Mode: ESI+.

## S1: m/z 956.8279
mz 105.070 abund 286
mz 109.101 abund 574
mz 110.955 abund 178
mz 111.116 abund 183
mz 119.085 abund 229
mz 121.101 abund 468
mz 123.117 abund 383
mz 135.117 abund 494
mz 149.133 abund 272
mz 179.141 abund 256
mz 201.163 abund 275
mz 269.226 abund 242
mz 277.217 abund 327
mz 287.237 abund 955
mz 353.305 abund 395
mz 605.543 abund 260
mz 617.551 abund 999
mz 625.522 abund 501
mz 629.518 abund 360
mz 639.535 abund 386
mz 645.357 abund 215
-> Low-mass fragments fit 135.117 C10H15+, 121.101 C9H13+, 119.085 C9H11+, 111.116 C8H15+, 109.101 C8H13+, 105.070 C8H9+. No confident formula. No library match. The spectrum may be mixed. It comes off at 20.0 min. Energy setting: 30.

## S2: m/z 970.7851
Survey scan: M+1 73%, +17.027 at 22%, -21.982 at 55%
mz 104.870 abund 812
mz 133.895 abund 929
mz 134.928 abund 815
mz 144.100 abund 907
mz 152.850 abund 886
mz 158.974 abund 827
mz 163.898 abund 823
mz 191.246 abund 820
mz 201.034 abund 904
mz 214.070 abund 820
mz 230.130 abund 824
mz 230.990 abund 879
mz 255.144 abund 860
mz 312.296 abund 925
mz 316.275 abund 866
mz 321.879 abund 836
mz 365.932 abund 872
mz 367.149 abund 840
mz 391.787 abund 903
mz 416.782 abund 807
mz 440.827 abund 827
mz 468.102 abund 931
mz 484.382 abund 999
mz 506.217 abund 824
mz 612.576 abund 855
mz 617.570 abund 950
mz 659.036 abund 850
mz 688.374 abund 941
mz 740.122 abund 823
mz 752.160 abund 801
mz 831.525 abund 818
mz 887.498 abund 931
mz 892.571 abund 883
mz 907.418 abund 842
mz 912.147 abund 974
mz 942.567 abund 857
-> Best ion formula, uncertain: C63H104NO6+. Some main peaks are unassigned, so the spectrum may be mixed. It comes off at 20.0 min. Energy setting: 30.

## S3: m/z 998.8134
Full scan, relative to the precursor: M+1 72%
mz 109.101 abund 62 C8H13+
mz 111.117 abund 25
mz 121.101 abund 24
mz 123.117 abund 37
mz 135.117 abund 21
mz 151.149 abund 22
mz 265.252 abund 51 C18H33O+
mz 310.310 abund 257 C20H40NO+
mz 408.289 abund 27
mz 591.534 abund 999 C38H71O4+
mz 592.536 abund 74
-> C58H113NO9P+; most likely C58H112NO9P as [M+H]+. No structure assigned. Class: Glycerophospholipids. It comes off at 20.0 min. Energy setting: 30.
Ranked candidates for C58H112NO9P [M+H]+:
  CCCCCCCCC=CCCCCCCCC(=O)OC(COC(=O)CCCCCCCCCCCCCCCC)COP(=O)(O)OCCNC(=O)CCCCCCCCCCCCCCCCC (0.11)
  CCCCCCCCC=CCCCCCCCC(=O)OCC(COP(=O)(O)OCCNC(=O)CCCCCCCCCCCCCCCCC)OC(=O)CCCCCCCCCCCCCCCC (0.08)
  not listed (0.81)

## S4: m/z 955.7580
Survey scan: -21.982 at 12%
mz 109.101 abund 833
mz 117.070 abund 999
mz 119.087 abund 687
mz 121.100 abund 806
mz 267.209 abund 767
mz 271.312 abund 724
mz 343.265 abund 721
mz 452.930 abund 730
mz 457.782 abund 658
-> Ion formula C62H100NO6+; adduct and structure open. The selected precursor is its M+1 isotope peak. It comes off at 20.0 min. Energy setting: 30.

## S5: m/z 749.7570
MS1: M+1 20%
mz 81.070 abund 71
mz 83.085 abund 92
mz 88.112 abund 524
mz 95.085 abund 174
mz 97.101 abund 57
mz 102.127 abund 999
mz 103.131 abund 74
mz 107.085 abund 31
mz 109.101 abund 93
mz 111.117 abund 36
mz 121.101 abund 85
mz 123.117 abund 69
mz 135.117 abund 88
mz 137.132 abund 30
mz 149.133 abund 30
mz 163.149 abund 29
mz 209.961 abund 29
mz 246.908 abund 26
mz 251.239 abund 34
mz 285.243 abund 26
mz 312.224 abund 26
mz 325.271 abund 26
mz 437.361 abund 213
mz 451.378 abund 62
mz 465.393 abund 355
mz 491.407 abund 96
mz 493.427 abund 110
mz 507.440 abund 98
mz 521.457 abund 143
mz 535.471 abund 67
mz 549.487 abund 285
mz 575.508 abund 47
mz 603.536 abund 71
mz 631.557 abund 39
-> Best ion formula, uncertain: C49H98NO3+. The selected precursor is its M+1 isotope peak. It comes off at 20.0 min. Energy setting: 30.

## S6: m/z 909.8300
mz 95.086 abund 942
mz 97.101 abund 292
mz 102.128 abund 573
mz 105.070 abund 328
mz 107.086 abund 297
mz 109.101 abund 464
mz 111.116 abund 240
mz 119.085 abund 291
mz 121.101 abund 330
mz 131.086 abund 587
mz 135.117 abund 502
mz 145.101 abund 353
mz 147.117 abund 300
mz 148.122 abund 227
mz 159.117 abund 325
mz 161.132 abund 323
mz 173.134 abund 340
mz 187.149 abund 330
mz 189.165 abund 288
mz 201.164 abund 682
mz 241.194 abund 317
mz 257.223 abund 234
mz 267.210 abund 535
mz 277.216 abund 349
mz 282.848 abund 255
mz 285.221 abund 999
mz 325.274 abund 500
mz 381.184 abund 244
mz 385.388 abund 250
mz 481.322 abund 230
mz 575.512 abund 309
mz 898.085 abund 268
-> Low-mass fragments fit 159.117 C12H15+, 147.117 C11H15+, 145.101 C11H13+, 135.117 C10H15+, 131.086 C10H11+, 121.101 C9H13+, 119.085 C9H11+, 111.116 C8H15+, 109.101 C8H13+, 107.086 C8H11+, 105.070 C8H9+, 102.128 C6H16N+, 97.101 C7H13+, 95.086 C7H11+. No confident formula. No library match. The spectrum may be mixed. It comes off at 20.0 min. Energy setting: 30.

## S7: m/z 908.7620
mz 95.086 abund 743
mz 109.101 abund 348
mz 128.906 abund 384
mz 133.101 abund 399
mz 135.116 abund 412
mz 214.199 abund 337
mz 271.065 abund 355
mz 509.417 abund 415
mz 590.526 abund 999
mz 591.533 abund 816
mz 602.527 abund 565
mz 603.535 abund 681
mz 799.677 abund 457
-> Best ion formula, uncertain: C58H100NO6+. The selected precursor is its M+2 isotope peak. The spectrum may be mixed. It comes off at 20.0 min. Energy setting: 30.

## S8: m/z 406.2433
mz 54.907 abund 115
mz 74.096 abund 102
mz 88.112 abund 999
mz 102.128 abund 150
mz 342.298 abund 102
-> Low-mass fragments fit 102.128 C6H16N+, 88.112 C5H14N+, 74.096 C4H12N+. Candidate ion formulas, none certain: C19H36NO8+ (72% of fragment height). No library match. The spectrum may be mixed. It comes off at 20.0 min. Energy setting: 30.

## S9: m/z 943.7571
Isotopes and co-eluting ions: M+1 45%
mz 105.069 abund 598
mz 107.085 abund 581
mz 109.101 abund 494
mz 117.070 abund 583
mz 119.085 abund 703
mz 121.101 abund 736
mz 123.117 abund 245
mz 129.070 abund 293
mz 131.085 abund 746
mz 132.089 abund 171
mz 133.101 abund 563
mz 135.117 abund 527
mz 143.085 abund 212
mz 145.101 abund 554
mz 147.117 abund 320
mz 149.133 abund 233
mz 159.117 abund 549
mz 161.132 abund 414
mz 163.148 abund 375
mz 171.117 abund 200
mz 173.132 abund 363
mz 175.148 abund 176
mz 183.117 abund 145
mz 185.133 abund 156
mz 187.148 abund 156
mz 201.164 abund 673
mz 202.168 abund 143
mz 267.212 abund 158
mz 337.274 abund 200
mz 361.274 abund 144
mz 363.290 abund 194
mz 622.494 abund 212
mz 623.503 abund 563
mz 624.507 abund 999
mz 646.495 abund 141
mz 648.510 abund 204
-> Best ion formula, uncertain: C61H100NO6+. Class: Glycerolipids. The selected precursor is its M+1 isotope peak. It comes off at 20.0 min. Energy setting: 30.

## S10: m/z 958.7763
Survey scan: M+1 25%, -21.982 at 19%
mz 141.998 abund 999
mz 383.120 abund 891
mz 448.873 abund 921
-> Best ion formula, uncertain: C62H102NO6+. The selected precursor is its M+2 isotope peak. It comes off at 20.0 min. Energy setting: 30.

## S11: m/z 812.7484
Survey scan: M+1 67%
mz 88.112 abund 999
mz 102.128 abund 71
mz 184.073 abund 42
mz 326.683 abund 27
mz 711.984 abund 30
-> Low-mass fragments fit 102.128 C6H16N+, 88.112 C5H14N+. No confident formula. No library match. It comes off at 20.0 min. Energy setting: 30.

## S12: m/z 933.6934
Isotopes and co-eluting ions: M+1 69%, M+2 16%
mz 105.069 abund 20 C8H9+
mz 107.085 abund 21 C8H11+
mz 109.101 abund 23 C8H13+
mz 117.069 abund 24 C9H9+
mz 119.085 abund 24 C9H11+
mz 121.101 abund 40 C9H13+
mz 123.117 abund 15 C9H15+
mz 129.069 abund 12 C10H9+
mz 131.086 abund 15 C10H11+
mz 135.117 abund 23 C10H15+
mz 173.132 abund 15 C13H17+
mz 183.120 abund 10
mz 201.164 abund 24 C15H21+
mz 289.077 abund 11
mz 325.213 abund 41 C20H30NaO2+
mz 325.274 abund 44
mz 338.776 abund 11
mz 344.253 abund 11
mz 601.515 abund 32 C37H70NaO4+
mz 602.520 abund 26
mz 609.490 abund 64
mz 615.533 abund 39
mz 616.533 abund 31
mz 617.545 abund 24 C38H74NaO4+
mz 618.545 abund 15
mz 631.469 abund 238 C40H64NaO4+
mz 632.479 abund 29 C42H64O4+•
mz 643.465 abund 14
mz 665.453 abund 139 C43H62NaO4+
mz 666.451 abund 24
mz 898.797 abund 17
mz 933.694 abund 999 C60H94NaO6+ precursor
-> Best ion formula, uncertain: C60H94NaO6+. It comes off at 20.0 min. Energy setting: 30.

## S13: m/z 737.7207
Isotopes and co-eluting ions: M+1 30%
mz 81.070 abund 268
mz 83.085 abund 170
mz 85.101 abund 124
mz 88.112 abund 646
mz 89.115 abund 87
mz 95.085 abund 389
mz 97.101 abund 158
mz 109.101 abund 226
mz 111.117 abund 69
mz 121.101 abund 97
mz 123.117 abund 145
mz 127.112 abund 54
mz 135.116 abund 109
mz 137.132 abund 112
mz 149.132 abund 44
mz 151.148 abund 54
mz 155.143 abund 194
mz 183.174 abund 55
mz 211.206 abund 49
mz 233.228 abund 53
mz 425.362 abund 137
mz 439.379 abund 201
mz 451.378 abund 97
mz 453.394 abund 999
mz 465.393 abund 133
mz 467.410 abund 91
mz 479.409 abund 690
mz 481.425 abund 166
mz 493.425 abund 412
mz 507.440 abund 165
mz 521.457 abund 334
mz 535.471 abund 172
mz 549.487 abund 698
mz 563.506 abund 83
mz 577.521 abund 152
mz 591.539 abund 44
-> Best ion formula, uncertain: C47H94NO4+. The selected precursor is its M+1 isotope peak. It comes off at 20.0 min. Energy setting: 30.

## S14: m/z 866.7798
mz 91.054 abund 322 C7H7+
mz 93.070 abund 557 C7H9+
mz 95.085 abund 999 C7H11+
mz 97.101 abund 370 C7H13+
mz 105.070 abund 312 C8H9+
mz 107.085 abund 456 C8H11+
mz 109.101 abund 571 C8H13+
mz 117.070 abund 204 C9H9+
mz 119.085 abund 386 C9H11+
mz 121.101 abund 679 C9H13+
mz 123.117 abund 316 C9H15+
mz 131.085 abund 270 C10H11+
mz 133.101 abund 394 C10H13+
mz 135.117 abund 761 C10H15+
mz 145.101 abund 226 C11H13+
mz 147.117 abund 253 C11H15+
mz 149.132 abund 313 C11H17+
mz 159.117 abund 296 C12H15+
mz 161.133 abund 456 C12H17+
mz 163.148 abund 284 C12H19+
mz 173.133 abund 202 C13H17+
mz 175.148 abund 276 C13H19+
mz 311.257 abund 228 C19H35O3+
mz 337.273 abund 243 C21H37O3+
mz 545.455 abund 492
mz 547.473 abund 634
mz 549.482 abund 272
mz 563.503 abund 390 C36H67O4+
mz 569.454 abund 286
mz 571.471 abund 642
mz 573.488 abund 538
mz 577.518 abund 641 C37H69O4+
mz 595.471 abund 286
mz 605.550 abund 204 C39H73O4+
mz 621.485 abund 289
mz 623.499 abund 235
-> Best ion formula, uncertain: C53H104NO7+. The spectrum may be mixed. It comes off at 20.0 min. Energy setting: 30.

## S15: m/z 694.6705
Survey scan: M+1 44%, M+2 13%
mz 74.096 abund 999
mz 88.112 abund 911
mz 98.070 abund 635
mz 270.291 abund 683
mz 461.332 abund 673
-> Best ion formula, uncertain: C44H88NO4+. It comes off at 20.0 min. Energy setting: 30.

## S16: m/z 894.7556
mz 95.085 abund 999 C7H11+
mz 96.089 abund 434
mz 97.101 abund 278 C7H13+
mz 105.069 abund 308 C8H9+
mz 107.085 abund 367 C8H11+
mz 109.093 abund 229
mz 109.101 abund 690 C8H13+
mz 119.086 abund 359 C9H11+
mz 120.089 abund 234
mz 121.101 abund 911 C9H13+
mz 123.117 abund 385 C9H15+
mz 135.117 abund 479 C10H15+
mz 137.132 abund 288 C10H17+
mz 149.132 abund 240 C11H17+
mz 161.133 abund 327
mz 175.148 abund 372 C13H19+
mz 463.874 abund 200
mz 527.409 abund 211 C34H55O4+
mz 551.015 abund 229
mz 563.505 abund 212 C39H65NO+•
mz 576.501 abund 529
mz 577.516 abund 629 C37H69O4+
mz 579.533 abund 287 C37H71O4+
mz 589.515 abund 590
mz 590.511 abund 254
mz 591.532 abund 273 C38H71O4+
mz 596.475 abund 406
mz 597.484 abund 599
mz 598.489 abund 317
mz 599.496 abund 687
mz 605.546 abund 245
-> Best ion formula, uncertain: C57H100NO6+. Class: Glycerolipids. The spectrum may be mixed. It comes off at 20.0 min. Energy setting: 30.

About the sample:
Organism: Caenorhabditis elegans
MS platform: Thermo Orbitrap ID-X Tribrid
Method: positive mode lipidomics, C18
Time: day 1 adult
Material: whole worms (day 1 adults)
Medium: NGM plates with OP50, 51 mM NaCl
Genotype: wild type
Run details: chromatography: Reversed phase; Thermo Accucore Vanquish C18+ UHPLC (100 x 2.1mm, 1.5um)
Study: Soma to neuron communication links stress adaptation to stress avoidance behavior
